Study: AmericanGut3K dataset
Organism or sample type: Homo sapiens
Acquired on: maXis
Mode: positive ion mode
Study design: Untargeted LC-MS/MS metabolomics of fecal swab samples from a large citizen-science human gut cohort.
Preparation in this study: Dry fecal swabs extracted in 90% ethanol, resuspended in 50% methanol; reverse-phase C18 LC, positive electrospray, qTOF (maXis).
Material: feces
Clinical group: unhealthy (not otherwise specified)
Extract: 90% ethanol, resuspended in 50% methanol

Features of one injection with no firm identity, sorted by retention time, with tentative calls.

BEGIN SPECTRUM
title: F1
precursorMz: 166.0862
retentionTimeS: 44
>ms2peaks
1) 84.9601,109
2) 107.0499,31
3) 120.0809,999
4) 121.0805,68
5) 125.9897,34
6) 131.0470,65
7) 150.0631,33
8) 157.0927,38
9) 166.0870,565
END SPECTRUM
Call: The ion is C9H12NO2+. This scan alone may not settle the call.
Peak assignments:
120.0809 C8H10N+ loss of CH2O2
166.0870 precursor

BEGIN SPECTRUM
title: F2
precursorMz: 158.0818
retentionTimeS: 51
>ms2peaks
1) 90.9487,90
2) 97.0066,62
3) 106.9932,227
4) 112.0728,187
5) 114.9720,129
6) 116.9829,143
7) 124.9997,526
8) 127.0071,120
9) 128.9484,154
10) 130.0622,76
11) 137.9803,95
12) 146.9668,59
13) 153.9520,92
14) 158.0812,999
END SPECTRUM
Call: Best ion formula, uncertain: C7H12NO3+. This scan alone may not settle the call.

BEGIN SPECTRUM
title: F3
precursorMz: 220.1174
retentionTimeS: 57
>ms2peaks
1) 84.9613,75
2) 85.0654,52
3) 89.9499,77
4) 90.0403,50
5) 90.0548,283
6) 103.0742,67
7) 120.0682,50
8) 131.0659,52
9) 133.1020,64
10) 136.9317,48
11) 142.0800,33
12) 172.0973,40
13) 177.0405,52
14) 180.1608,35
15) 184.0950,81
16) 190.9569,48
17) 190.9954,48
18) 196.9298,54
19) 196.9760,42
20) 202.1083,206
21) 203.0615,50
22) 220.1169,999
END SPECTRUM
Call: [M+H]+ of C9H17NO5; a weak lead is pantothenic acid, CC(C)(CO)C(O)C(=O)NCCC(=O)O or something close to it.

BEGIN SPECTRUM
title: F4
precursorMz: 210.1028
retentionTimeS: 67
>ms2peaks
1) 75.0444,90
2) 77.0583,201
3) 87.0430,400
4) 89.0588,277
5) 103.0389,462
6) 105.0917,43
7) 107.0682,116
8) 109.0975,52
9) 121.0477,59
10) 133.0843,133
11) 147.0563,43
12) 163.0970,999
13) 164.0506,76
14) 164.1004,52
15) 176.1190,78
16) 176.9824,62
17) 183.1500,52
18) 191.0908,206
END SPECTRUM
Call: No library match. No confident formula.

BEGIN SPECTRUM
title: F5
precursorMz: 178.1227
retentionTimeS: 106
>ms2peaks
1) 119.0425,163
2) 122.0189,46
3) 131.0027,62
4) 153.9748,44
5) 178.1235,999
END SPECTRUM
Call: Best ion formula, uncertain: C11H16NO+.

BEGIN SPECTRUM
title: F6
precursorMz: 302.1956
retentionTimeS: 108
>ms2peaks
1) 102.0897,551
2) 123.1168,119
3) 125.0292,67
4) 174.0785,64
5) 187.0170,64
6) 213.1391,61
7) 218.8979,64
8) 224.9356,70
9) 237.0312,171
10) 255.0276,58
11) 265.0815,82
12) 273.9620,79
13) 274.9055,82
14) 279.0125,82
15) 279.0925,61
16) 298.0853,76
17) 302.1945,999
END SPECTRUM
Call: The ion is C15H28NO5+. This scan alone may not settle the call.

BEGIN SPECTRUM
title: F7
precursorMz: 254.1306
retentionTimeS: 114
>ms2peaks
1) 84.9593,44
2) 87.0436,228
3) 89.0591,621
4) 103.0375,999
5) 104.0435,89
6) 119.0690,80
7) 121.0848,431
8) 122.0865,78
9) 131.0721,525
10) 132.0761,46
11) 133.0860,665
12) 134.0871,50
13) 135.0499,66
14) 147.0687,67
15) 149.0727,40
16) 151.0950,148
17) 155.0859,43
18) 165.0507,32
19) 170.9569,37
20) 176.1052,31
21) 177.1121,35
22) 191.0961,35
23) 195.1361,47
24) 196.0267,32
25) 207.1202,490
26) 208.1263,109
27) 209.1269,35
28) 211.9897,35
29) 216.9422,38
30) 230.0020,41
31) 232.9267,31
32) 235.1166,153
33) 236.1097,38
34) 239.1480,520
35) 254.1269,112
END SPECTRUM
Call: Probably not a sample metabolite as such: magnesium adduct ion, MgC8H21N3O3Na+.

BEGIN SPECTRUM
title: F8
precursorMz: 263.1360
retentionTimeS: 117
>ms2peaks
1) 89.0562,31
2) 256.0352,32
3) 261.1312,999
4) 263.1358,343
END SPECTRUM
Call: Best ion formula, uncertain: C12H20N2NaO3+. This ion alone may not settle the call.
